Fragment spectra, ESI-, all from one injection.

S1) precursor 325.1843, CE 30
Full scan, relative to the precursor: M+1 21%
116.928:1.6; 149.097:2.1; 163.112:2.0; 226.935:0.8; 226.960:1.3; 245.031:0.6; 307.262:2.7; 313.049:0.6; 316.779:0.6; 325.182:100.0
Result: Ion formula probably C18H29O3S-. A better scan would help confirm this. tR 6.7 min.

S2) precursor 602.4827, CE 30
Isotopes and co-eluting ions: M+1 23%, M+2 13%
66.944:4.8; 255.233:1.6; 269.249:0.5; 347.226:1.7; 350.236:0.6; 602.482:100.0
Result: Ion formula probably C34H68NO5S-. tR 6.7 min.

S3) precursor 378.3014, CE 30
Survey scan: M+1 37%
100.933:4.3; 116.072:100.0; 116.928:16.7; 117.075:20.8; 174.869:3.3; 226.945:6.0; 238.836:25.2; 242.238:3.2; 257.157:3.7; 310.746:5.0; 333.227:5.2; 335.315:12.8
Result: Ion formula probably C23H40NO3-. tR 6.7 min.
Peak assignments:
  m/z 116.072 C5H10NO2-

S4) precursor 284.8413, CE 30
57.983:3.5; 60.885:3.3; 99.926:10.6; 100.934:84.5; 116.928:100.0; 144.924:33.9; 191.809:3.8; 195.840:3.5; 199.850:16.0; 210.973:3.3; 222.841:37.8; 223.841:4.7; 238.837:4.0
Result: Reads as inorganic or metal-containing ion. tR 6.7 min.

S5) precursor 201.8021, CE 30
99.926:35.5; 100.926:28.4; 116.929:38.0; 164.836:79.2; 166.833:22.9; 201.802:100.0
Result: Reads as inorganic or metal-containing ion. tR 6.7 min.

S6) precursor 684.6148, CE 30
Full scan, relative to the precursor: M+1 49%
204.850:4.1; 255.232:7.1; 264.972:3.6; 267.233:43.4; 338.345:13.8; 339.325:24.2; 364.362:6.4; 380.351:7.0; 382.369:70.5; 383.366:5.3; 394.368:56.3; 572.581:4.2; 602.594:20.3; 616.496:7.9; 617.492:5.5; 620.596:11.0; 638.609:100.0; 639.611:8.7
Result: Losses from the precursor: CH2O2 to 638.609. Candidate ion formulas, none certain: C41H82NO6- (score 0.94, explains 48%). If C41H82NO6-: peaks explained: 638.609 C40H80NO4-, 394.368 C25H48NO2-, 382.369 C24H48NO2-, 267.233 C17H31O2-, 255.232 C16H31O2-. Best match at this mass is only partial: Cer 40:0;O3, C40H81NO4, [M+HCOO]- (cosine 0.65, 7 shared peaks). tR 6.7 min.

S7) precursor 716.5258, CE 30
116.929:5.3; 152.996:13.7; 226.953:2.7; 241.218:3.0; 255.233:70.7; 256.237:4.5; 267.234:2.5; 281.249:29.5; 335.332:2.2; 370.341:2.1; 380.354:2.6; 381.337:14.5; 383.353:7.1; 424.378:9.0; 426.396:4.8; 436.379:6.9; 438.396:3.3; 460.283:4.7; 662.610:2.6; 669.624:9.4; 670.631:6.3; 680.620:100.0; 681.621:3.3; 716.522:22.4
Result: The ion is C39H75NO8P-. The spectrum may be mixed. tR 6.7 min.
Peak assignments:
  m/z 152.996 C3H6O5P-
  m/z 255.233 C16H31O2-
  m/z 281.249 C18H33O2-
  m/z 381.337 C24H45O3-
  m/z 383.353 C24H47O3-
  m/z 426.396 C26H52NO3-
  m/z 436.379 C27H50NO3-
  m/z 460.283 C23H43NO6P-
  m/z 716.522 C39H75NO8P- precursor

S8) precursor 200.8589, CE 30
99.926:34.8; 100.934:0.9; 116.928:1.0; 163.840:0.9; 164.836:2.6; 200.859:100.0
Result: Reads as inorganic or metal-containing ion. tR 6.7 min.

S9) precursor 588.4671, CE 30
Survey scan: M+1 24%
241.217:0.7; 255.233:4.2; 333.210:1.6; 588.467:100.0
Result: Ion formula probably C33H66NO5S-. tR 6.7 min.
Peak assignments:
  m/z 241.217 C15H29O2-
  m/z 255.233 C16H31O2-
  m/z 333.210 C17H33O4S-
  m/z 588.467 C33H66NO5S- precursor
Structure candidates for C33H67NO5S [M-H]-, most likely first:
  2-(hexadecanoylamino)-3-hydroxyheptadecane-1-sulfonic acid, CCCCCCCCCCCCCCCC(=O)NC(CS(=O)(=O)O)C(O)CCCCCCCCCCCCCC: 21%
  none of these: 79%

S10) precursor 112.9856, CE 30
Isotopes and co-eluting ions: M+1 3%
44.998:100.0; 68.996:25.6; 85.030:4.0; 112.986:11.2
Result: Ion formula probably C2F3O2-. Some main peaks are unassigned, so the spectrum may be mixed. tR 6.7 min.

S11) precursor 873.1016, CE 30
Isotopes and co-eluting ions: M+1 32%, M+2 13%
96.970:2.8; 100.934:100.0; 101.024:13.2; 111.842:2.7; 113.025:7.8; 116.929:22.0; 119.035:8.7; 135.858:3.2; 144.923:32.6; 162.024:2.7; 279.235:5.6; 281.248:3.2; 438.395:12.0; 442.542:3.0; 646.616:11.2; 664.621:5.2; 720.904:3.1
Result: Small ions: 119.035 C4H7O4-, 113.025 C5H5O3-, 101.024 C4H5O3-. tR 6.7 min.

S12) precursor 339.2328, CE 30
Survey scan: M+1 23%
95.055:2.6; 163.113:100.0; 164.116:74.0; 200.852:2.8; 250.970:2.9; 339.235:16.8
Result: C23H31O2-; most likely C23H32O2 as [M-H]-. No structure assigned. Likely class: Benzene and substituted derivatives. tR 6.7 min.
Peak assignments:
  m/z 163.113 C11H15O-
  m/z 339.235 C23H31O2- precursor
Structure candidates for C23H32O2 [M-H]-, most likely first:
  2,2`-Methylenebis(6-tert-butyl-p-cresol), Cc1cc(Cc2cc(C)cc(C(C)(C)C)c2O)c(O)c(C(C)(C)C)c1: 43%
  none of these: 57%

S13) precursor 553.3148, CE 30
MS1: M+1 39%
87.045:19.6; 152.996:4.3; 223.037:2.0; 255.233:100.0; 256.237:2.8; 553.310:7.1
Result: Ion formula probably C26H50O10P-. tR 6.7 min.
Peak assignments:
  m/z 87.045 C4H7O2-
  m/z 152.996 C3H6O5P-
  m/z 255.233 C16H31O2-
  m/z 553.310 C26H50O10P- precursor

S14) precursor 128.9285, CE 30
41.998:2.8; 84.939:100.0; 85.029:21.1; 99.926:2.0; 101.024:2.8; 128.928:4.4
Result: Reads as inorganic or metal-containing ion. The spectrum may be mixed. tR 6.7 min.

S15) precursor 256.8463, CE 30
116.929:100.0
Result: Reads as inorganic or metal-containing ion. tR 6.7 min.

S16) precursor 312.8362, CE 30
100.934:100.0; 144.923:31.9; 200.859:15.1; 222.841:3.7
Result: Reads as inorganic or metal-containing ion. tR 6.7 min.

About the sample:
Sample origin: Lacticaseibacillus casei
Instrument: Thermo Orbitrap Exploris 120
Preparation in this study: Cells grown overnight in MRS, treated with 1.5 mM H2O2 for 2 h at 37 C, washed, pelleted. UPLC (HSS T3 reversed phase) with Orbitrap Exploris 120, positive and negative modes, DDA.
Study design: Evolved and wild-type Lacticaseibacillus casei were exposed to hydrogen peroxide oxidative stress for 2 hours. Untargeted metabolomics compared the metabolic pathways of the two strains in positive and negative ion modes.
Time: 2 hours
Method: negative ion mode, reversed phase
Material: bacterial cells
Treatment: hydrogen peroxide oxidative stress
Medium: MRS
Dose: 1.5 mM
Genotype: wild type
Data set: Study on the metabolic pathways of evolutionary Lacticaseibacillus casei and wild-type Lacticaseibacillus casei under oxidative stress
